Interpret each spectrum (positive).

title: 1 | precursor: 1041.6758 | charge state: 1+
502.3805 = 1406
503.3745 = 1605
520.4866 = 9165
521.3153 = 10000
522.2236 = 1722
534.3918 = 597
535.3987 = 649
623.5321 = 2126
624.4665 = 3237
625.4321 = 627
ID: Tentative composition C52H101N2O14P2+. The selected precursor is its M+2 isotope peak. Observed at 6.8 min.

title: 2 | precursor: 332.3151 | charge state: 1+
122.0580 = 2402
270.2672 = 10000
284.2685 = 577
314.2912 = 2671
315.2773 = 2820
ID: Ion formula C19H42NO3+; adduct and structure open. A better scan would help confirm this. Some main peaks are unassigned, so the spectrum may be mixed. Observed at 6.8 min.

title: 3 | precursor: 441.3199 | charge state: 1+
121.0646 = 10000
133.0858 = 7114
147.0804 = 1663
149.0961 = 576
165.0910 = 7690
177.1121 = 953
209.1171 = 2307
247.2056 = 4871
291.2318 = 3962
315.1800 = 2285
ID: Tentatively CCCCCCCCCc1ccc(OCCOCCOCCOCCOCCO)cc1 or a related isomer (C25H44O6, [M+H]+). Observed at 6.8 min.
Structure candidates for C25H44O6 [M+H]+, most likely first: CCCCCCC(C)(C)c1ccc(OCCOCCOCCOCCOCCO)cc1 (0.23); CCCCCCCCCc1ccc(OCCOCCOCCOCCOCCO)cc1 (0.22); something else (0.55)
Annotated peaks: 121.0646 = C8H9O+; 147.0804 = C10H11O+; 149.0961 = C10H13O+; 165.0910 = C10H13O2+; 209.1171 = C12H17O3+; 247.2056 = C17H27O+ loss of C8H18O5; 291.2318 = C19H31O2+ loss of C6H14O4; 315.1800 = C16H27O6+ loss of C9H18

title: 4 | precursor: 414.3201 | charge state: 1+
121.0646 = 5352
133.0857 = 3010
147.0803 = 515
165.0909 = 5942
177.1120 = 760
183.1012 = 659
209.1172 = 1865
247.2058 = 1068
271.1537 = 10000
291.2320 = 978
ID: Ion C23H44NO5+, likely [M+NH4]+ of C23H40O5; structure open. Observed at 6.9 min.
Structure candidates for C23H40O5 [M+NH4]+, most likely first: CCCCCCC(C)(C)c1ccc(OCCOCCOCCOCCO)cc1 (0.30); something else (0.70)
Annotated peaks: 121.0646 = C8H9O+; 147.0803 = C10H11O+; 165.0909 = C10H13O2+; 183.1012 = C10H15O3+; 209.1172 = C12H17O3+; 271.1537 = C14H23O5+ loss of C9H21N

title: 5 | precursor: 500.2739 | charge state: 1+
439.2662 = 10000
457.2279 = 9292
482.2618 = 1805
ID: Ion formula C23H44NNaO7P+; adduct and structure open. A better scan would help confirm this. Observed at 7.0 min.

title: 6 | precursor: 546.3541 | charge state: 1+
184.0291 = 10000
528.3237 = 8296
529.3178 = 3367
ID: Tentative composition C28H53NO7P+. A better scan would help confirm this. Observed at 7.0 min.

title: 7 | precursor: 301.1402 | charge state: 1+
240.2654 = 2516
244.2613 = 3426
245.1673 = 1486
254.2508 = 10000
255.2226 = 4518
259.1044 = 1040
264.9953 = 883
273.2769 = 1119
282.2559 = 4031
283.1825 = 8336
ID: Tentative composition C16H22NaO4+. Observed at 7.0 min.

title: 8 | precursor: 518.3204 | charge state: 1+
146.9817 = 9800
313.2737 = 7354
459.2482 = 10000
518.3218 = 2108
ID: A weak lead: LPC 16:0, C24H50NO7P, [M+Na]+. Observed at 7.1 min.
Annotated peaks: 146.9817 = C2H5NaO4P+; 313.2737 = C19H37O3+; 459.2482 = C21H41NaO7P+ loss of C3H9N; 518.3218 = precursor

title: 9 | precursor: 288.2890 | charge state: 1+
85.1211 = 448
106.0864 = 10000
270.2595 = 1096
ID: Ion formula C17H38NO2+; adduct and structure open. Observed at 7.1 min.
Structure candidates for C17H34O2 [M+NH4]+, most likely first: Methyl hexadecanoate, CCCCCCCCCCCCCCCC(=O)OC (0.30); FA 17:0, CCCCCCCCCCCCCCCCC(=O)O (0.10); something else (0.60)
Annotated peaks: 106.0864 = C4H12NO2+ loss of C13H26

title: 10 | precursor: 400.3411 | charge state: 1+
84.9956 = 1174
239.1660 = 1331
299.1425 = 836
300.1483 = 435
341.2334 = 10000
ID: Tentative composition C23H46NO4+. A better scan would help confirm this. Some main peaks are unassigned, so the spectrum may be mixed. Observed at 7.2 min.

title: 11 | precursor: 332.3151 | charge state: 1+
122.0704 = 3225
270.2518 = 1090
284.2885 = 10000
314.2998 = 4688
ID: Tentative composition C19H42NO3+. A better scan would help confirm this. Observed at 7.2 min.

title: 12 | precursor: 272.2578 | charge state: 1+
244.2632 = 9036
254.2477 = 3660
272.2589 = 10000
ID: Ion C16H34NO2+, likely [M+H]+ of C16H33NO2; structure open. Observed at 7.2 min.
Annotated peaks: 244.2632 = C15H34NO+ loss of CO; 254.2477 = C16H32NO+ loss of H2O; 272.2589 = precursor

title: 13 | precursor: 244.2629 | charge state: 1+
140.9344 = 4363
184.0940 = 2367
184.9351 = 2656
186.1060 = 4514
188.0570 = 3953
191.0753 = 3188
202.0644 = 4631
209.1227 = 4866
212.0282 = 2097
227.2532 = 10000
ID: Tentative composition C15H34NO+. Some main peaks are unassigned, so the spectrum may be mixed. Observed at 7.4 min.

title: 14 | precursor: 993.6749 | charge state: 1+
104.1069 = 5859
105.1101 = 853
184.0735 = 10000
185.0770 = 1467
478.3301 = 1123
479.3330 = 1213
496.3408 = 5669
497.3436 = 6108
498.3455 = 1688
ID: Tentative composition C48H101N2O14P2+. The selected precursor is its M+2 isotope peak. Observed at 7.4 min.

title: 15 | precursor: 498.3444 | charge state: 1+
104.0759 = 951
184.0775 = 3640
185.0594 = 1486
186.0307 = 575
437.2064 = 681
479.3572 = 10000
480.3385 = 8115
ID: Tentative composition C24H51NO7P+. The selected precursor is its M+2 isotope peak. Observed at 7.6 min.

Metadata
Organism or sample type: Homo sapiens
Method: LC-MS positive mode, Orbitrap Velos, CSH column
Extract: modified Folch chloroform/methanol
Material: plasma
Study: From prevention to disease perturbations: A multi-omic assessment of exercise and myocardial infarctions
